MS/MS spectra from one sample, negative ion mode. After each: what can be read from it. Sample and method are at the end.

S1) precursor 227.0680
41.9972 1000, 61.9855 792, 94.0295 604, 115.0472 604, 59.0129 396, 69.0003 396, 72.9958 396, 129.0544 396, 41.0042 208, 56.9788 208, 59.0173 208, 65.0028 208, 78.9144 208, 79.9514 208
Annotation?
Composition C9H11N2O5-; not identified further. A better scan would help confirm this. The spectrum may be mixed. It comes off at 108 s.

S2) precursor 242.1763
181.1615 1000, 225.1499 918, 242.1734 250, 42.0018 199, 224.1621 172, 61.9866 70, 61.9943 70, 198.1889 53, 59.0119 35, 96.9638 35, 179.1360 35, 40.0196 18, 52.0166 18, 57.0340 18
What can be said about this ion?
Composition C13H24NO3-; not identified further. A better scan would help confirm this. It comes off at 108 s.

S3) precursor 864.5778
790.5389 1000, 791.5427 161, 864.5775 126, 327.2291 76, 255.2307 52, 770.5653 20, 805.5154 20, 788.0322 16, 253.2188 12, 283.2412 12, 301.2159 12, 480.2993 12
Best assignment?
Probably PC 38:6, C46H80NO8P, as [M+CH3COO]-. (p = 0.82). It comes off at 110 s.
Peaks: 255.2307 = C16H31O2-; 327.2291 = C15H36O5P-; 790.5389 = C45H77NO8P- loss of C3H6O2; 864.5775 = precursor

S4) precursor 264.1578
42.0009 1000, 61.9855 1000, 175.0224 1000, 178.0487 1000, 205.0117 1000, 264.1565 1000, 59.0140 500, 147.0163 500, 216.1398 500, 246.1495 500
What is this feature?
Tentative composition C13H23NNaO3-. Another ion of the same compound would help confirm this. Some main peaks are unassigned, so the spectrum may be mixed. It comes off at 112 s.

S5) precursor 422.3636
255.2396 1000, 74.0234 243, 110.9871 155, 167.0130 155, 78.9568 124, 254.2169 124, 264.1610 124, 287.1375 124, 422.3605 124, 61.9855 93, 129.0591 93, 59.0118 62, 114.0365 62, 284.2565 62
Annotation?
Tentative composition C26H48NO3-. Some main peaks are unassigned, so the spectrum may be mixed. The spectrum may be mixed. It comes off at 113 s.

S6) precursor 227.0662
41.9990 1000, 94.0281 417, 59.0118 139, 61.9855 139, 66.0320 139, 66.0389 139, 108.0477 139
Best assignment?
Tentative composition C9H11N2O5-. (p = 0.52) The spectrum may be mixed. It comes off at 114 s.
Peaks: 41.9990 = CNO-

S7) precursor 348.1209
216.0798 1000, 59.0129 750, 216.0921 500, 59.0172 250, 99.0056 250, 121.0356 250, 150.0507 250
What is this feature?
Tentative composition C16H18N3O6-. A better scan would help confirm this. (p = 0.80). It comes off at 114 s.
Peaks: 59.0129 = C2H3O2-; 150.0507 = C3H8N3O4-

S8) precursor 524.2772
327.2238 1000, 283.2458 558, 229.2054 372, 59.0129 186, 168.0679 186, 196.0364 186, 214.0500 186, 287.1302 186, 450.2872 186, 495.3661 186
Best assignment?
Probably LPE 22:6, C27H44NO7P, as [M-H]-. (p = 0.73). It comes off at 115 s.
Peaks: 59.0129 = C2H3O2-; 196.0364 = C5H11NO5P-; 214.0500 = C12H8NO3-; 287.1302 = C17H19O4-

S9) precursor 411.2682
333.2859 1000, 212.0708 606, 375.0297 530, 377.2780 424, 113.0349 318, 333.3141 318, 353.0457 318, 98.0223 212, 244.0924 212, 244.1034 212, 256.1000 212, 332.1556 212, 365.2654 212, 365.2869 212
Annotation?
Neutral losses: H2S to 377.2780. Fragments with one fitting formula: 113.0349 C4H5N2O2-. No confident formula. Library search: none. The spectrum may be mixed. It comes off at 115 s.

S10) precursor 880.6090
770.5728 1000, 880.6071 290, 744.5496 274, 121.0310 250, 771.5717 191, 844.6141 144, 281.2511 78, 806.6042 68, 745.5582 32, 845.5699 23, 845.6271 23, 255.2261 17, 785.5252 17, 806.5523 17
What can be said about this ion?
A weak lead: PC 40:5, C48H86NO8P, [M+HCOO]-. A better scan would help confirm this. (p = 0.69). It comes off at 116 s.
Peaks: 806.6042 = C47H85NO7P- loss of C2H2O3; 880.6071 = precursor

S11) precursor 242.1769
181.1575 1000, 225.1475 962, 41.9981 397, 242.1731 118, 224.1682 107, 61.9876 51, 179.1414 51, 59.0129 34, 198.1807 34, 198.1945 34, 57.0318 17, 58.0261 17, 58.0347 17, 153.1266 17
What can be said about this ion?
Tentative composition C13H24NO3-. This spectrum alone may not be enough to confirm it. (p = 0.63). It comes off at 117 s.
Chance of each structure for C13H25NO3 [M-H]-: 10% 13-amino-13-oxotridecanoic acid, NC(=O)CCCCCCCCCCCC(=O)O (in silico); 90% none of these
Peaks: 41.9981 = CNO-; 225.1475 = C13H21O3- loss of NH3; 242.1731 = precursor

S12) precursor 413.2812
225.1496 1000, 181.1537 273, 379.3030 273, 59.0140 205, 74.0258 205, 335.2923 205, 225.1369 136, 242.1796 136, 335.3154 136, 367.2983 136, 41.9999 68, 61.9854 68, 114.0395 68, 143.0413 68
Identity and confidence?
Fragments with one fitting formula: 74.0258 C2H4NO2-, 59.0140 C2H3O2-. Candidate ion formulas, none certain: C25H37N2O3- (score 0.14, explains 39%). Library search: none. It comes off at 117 s.

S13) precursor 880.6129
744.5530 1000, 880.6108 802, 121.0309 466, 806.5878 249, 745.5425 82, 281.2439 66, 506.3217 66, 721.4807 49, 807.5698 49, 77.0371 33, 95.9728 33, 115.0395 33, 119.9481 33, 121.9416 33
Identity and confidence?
A weak lead: PC 40:5, C48H86NO8P, [M+HCOO]-. A better scan would help confirm this. (p = 0.69). It comes off at 118 s.
Peaks: 506.3217 = C25H49NO7P-; 721.4807 = C41H70O8P-; 880.6108 = precursor

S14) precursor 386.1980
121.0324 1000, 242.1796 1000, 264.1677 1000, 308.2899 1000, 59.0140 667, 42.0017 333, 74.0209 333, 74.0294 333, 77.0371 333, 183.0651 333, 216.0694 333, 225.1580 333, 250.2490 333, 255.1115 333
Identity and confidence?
Tentative composition C22H28NO5-. Some main peaks are unassigned, so the spectrum may be mixed. The spectrum may be mixed. It comes off at 118 s.

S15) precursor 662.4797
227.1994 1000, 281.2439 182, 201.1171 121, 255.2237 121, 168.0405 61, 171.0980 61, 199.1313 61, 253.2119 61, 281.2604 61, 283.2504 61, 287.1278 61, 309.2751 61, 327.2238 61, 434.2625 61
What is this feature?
Tentative composition C35H69NO8P-. It comes off at 118 s.

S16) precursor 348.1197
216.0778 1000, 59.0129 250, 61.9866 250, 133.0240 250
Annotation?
Tentative composition C16H18N3O6-. (p = 0.83). It comes off at 119 s.
Peaks: 59.0129 = C2H3O2-; 133.0240 = C3H5N2O4-; 216.0778 = C11H10N3O2-

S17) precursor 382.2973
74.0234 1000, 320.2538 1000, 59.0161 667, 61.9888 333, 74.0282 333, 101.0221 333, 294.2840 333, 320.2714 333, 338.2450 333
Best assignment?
Tentative composition C22H40NO4-. A better scan would help confirm this. Some main peaks are unassigned, so the spectrum may be mixed. The spectrum may be mixed. It comes off at 119 s.

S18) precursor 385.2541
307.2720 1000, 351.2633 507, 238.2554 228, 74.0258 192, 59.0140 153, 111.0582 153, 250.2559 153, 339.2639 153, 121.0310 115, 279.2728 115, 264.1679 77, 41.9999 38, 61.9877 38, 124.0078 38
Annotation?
Composition C20H37N2O3S-; not identified further. A better scan would help confirm this. It comes off at 120 s.

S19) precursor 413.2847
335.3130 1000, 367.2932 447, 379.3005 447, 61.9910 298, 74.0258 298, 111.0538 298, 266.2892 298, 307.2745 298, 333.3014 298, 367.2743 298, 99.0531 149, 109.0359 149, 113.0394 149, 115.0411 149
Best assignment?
Fragments with one fitting formula: 113.0394 C9H5-, 74.0258 C2H4NO2-. No confident formula. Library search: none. It comes off at 120 s.

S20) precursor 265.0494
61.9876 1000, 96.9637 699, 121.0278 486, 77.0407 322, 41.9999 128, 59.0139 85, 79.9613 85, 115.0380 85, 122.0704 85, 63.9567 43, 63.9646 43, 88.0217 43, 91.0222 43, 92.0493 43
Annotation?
Fragments with one fitting formula: 77.0407 C6H5-, 59.0139 C2H3O2-. No confident formula. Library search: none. The spectrum may be mixed. It comes off at 120 s.

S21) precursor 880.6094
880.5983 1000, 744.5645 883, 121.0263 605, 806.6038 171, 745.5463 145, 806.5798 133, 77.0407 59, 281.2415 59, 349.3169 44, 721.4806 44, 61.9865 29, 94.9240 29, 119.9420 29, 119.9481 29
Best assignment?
Tentative composition C49H87NO10P-. It comes off at 120 s.

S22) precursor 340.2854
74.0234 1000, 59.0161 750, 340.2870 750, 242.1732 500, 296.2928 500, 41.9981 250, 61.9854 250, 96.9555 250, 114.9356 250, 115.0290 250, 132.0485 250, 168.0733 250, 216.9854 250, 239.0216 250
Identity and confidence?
Tentative composition C20H38NO3-. Some main peaks are unassigned, so the spectrum may be mixed. The spectrum may be mixed. It comes off at 122 s.

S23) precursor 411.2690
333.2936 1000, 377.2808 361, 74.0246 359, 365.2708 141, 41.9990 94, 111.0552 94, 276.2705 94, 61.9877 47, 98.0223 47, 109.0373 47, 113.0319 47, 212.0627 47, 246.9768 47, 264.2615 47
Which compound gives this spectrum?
Neutral losses: H2S to 377.2808. Fragments with one fitting formula: 74.0246 C2H4NO2-. No confident formula. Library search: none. It comes off at 122 s.

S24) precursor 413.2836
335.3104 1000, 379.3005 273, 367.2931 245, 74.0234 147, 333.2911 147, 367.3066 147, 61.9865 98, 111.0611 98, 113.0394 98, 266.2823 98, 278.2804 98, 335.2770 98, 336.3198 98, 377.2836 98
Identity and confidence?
Fragments with one fitting formula: 113.0394 C9H5-, 74.0234 C2H4NO2-. No confident formula. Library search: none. It comes off at 122 s.

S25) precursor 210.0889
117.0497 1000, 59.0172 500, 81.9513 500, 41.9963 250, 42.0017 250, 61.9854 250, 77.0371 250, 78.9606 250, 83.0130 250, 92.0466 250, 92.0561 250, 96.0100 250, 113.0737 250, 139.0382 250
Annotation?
Composition C9H12N3O3-; not identified further. A better scan would help confirm this. Some main peaks are unassigned, so the spectrum may be mixed. It comes off at 122 s.

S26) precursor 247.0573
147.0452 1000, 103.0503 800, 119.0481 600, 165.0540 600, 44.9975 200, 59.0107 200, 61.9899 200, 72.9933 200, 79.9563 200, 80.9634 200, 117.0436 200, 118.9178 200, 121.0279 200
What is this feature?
Fragments with one fitting formula: 103.0503 C3H7N2O2-, 72.9933 C2HO3-. No confident formula. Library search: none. It comes off at 122 s.

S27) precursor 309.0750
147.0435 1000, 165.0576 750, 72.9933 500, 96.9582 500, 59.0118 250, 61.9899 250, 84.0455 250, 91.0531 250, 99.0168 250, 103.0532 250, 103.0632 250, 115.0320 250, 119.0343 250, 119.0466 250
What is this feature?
Tentative composition C18H13O5-. A better scan would help confirm this. Some main peaks are unassigned, so the spectrum may be mixed. The spectrum may be mixed. It comes off at 122 s.

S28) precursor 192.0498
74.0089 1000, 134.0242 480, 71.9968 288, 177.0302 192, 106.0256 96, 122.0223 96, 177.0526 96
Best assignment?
Composition C10H10NOS-; not identified further. A better scan would help confirm this. Some main peaks are unassigned, so the spectrum may be mixed. It comes off at 124 s.

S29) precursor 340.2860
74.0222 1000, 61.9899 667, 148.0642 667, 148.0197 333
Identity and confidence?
Tentative composition C20H38NO3-. Some main peaks are unassigned, so the spectrum may be mixed. It comes off at 124 s.

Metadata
Organism or sample type: Homo sapiens
MS platform: ABI Sciex 6600 TripleTOF
Preparation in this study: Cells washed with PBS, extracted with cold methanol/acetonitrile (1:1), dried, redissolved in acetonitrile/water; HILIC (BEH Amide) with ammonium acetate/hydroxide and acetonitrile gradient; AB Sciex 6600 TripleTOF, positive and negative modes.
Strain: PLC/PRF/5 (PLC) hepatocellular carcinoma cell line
Genotype: wild type
Material: Cultured cells
This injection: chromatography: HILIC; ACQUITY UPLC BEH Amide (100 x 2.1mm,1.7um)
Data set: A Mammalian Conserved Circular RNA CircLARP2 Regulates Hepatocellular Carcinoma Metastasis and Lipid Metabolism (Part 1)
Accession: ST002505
